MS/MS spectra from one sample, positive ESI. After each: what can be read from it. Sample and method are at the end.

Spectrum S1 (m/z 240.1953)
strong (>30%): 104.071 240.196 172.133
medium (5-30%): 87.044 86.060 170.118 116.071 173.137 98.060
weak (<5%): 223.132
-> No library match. No formula scored well. Small ions: 172.133 C9H18NO2+, 170.118 C9H16NO2+, 116.071 C5H10NO2+, 104.071 C4H10NO2+, 98.060 C5H8NO+, 87.044 C4H7O2+, 86.060 C4H8NO+. Eluted at 295 s.

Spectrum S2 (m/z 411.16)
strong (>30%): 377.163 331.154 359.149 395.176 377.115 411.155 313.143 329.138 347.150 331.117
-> Reads as calcium adduct ion (CaC15H33NO7S+). Confidence 0.55. Eluted at 296 s.

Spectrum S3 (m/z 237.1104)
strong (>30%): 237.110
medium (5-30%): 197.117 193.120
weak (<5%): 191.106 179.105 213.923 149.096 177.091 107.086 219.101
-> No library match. No formula scored well. Small ions: 149.096 C10H13O+, 107.086 C8H11+. Eluted at 296 s.

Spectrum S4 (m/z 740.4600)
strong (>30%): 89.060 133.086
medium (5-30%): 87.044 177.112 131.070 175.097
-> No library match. No formula scored well. Small ions: 133.086 C6H13O3+, 89.060 C4H9O2+, 87.044 C4H7O2+. Eluted at 299 s.

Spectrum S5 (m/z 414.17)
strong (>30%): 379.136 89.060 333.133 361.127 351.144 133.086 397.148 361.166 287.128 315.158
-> Reads as metal adduct ion. Confidence 0.61. Eluted at 300 s.

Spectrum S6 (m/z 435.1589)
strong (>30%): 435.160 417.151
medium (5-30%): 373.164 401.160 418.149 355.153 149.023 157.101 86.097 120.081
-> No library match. No formula scored well. Small ions: 157.101 C12H13+, 120.081 C8H10N+, 86.097 C5H12N+. Eluted at 300 s.

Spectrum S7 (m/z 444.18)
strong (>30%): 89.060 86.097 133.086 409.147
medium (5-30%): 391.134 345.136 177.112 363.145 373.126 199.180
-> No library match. No formula scored well. Small ions: 133.086 C6H13O3+, 89.060 C4H9O2+, 86.097 C5H12N+. Eluted at 300 s.

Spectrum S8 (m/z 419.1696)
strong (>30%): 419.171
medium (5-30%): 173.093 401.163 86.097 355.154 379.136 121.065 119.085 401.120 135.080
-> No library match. No formula scored well. Small ions: 173.093 C7H13N2O3+, 135.080 C9H11O+, 121.065 C8H9O+, 119.085 C9H11+, 86.097 C5H12N+. Eluted at 300 s.

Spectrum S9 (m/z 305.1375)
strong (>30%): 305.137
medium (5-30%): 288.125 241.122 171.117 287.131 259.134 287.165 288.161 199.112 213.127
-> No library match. No formula scored well. Small ions: 171.117 C13H15+. Eluted at 301 s.

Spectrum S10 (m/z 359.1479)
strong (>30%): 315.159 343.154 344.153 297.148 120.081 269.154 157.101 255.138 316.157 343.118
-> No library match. No formula scored well. Small ions: 157.101 C12H13+, 120.081 C8H10N+. Eluted at 302 s.

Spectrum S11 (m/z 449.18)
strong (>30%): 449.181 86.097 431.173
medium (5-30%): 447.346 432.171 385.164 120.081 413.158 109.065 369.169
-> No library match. No formula scored well. Small ions: 120.081 C8H10N+, 109.065 C7H9O+, 86.097 C5H12N+. Eluted at 303 s.

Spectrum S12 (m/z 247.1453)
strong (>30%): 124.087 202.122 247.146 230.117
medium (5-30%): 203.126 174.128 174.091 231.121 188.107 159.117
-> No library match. No formula scored well. Small ions: 174.128 C12H16N+, 159.117 C12H15+. Eluted at 304 s.

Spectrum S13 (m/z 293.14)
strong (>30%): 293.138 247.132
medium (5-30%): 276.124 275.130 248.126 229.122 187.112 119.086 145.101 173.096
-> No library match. No formula scored well. Small ions: 145.101 C11H13+, 119.086 C9H11+. Eluted at 305 s.

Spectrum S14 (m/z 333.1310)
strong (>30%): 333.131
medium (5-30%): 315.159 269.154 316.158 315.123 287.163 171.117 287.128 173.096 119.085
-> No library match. No formula scored well. Small ions: 171.117 C13H15+, 119.085 C9H11+. Eluted at 306 s.

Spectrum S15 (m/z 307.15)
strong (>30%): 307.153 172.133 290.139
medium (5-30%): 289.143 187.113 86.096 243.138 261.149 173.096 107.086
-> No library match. No formula scored well. Small ions: 172.133 C9H18NO2+, 107.086 C8H11+, 86.096 C5H12N+. Eluted at 307 s.

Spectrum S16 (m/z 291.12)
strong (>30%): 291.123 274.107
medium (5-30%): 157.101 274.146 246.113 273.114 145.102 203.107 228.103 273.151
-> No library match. No formula scored well. Small ions: 145.102 C11H13+. Eluted at 308 s.

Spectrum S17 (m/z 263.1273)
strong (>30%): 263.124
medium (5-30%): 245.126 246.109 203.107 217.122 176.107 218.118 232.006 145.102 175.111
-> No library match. No formula scored well. Small ions: 145.102 C11H13+. Eluted at 309 s.

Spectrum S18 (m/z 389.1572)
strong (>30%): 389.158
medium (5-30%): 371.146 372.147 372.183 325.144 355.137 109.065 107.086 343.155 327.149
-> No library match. No formula scored well. Small ions: 109.065 C7H9O+, 107.086 C8H11+. Eluted at 312 s.

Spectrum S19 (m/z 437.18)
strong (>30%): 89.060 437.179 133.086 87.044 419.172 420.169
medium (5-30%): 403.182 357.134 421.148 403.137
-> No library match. No formula scored well. Small ions: 133.086 C6H13O3+, 89.060 C4H9O2+, 87.044 C4H7O2+. Eluted at 314 s.

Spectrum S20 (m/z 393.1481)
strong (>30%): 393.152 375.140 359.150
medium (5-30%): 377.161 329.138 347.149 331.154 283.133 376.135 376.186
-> Reads as metal adduct ion. Confidence 0.66. Eluted at 316 s.

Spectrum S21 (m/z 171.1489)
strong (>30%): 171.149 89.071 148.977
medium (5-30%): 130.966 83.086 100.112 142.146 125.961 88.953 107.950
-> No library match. No formula scored well. Small ions: 100.112 C6H14N+, 89.071 C3H9N2O+, 83.086 C6H11+. Eluted at 318 s.

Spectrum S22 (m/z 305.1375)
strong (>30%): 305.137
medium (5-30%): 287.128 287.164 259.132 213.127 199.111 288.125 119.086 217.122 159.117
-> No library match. No formula scored well. Small ions: 159.117 C12H15+, 119.086 C9H11+. Eluted at 322 s.

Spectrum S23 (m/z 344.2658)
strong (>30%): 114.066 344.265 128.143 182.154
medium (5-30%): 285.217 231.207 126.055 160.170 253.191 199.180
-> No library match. No formula scored well. Small ions: 160.170 C9H22NO+, 128.143 C8H18N+, 126.055 C6H8NO2+, 114.066 C4H8N3O+. Eluted at 324 s.

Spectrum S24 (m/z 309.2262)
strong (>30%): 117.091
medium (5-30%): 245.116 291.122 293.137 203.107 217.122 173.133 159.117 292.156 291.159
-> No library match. No formula scored well. Small ions: 117.091 C6H13O2+. Eluted at 325 s.

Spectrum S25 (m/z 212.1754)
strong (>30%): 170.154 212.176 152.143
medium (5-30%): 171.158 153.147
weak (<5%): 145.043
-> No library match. No formula scored well. Small ions: 170.154 C10H20NO+, 152.143 C10H18N+. Eluted at 327 s.

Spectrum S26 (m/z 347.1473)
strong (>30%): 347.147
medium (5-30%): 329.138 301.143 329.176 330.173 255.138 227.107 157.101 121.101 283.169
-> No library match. No formula scored well. Small ions: 157.101 C12H13+, 121.101 C9H13+. Eluted at 328 s.

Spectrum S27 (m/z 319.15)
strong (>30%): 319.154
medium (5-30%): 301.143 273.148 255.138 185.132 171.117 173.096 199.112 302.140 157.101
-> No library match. No formula scored well. Small ions: 157.101 C12H13+. Eluted at 329 s.

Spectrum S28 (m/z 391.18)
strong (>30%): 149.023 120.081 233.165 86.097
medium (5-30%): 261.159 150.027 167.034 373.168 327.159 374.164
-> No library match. No formula scored well. Small ions: 120.081 C8H10N+, 86.097 C5H12N+. Eluted at 329 s.

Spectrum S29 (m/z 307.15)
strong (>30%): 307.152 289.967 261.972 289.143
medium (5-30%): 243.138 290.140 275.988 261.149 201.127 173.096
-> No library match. No formula scored well. Eluted at 330 s.

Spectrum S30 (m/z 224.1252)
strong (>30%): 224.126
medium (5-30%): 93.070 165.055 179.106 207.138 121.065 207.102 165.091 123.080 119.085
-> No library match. No formula scored well. Eluted at 332 s.

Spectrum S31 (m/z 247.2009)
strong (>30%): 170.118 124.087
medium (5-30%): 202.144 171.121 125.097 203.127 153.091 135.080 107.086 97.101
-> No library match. No formula scored well. Small ions: 97.101 C7H13+. Eluted at 337 s.

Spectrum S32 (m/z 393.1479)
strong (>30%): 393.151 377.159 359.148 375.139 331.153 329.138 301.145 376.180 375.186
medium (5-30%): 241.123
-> Reads as metal adduct ion. Confidence 0.66. Eluted at 341 s.

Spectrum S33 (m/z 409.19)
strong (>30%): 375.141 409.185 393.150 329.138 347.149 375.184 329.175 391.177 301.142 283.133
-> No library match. No formula scored well. Eluted at 343 s.

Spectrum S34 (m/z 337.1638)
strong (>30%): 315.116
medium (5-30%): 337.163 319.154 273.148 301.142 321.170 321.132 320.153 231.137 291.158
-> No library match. No formula scored well. Eluted at 348 s.

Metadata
Source given for the study: environmental samples
Mass spectrometer: Q Exactive
Preparation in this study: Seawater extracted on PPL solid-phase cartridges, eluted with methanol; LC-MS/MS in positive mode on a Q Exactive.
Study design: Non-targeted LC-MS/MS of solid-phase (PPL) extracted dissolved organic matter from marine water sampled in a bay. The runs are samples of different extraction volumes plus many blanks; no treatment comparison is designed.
Extract: PPL solid-phase extraction
Method: positive mode
Material: seawater dissolved organic matter
Dataset: Marine DOM Hawaii K-Bay Survey
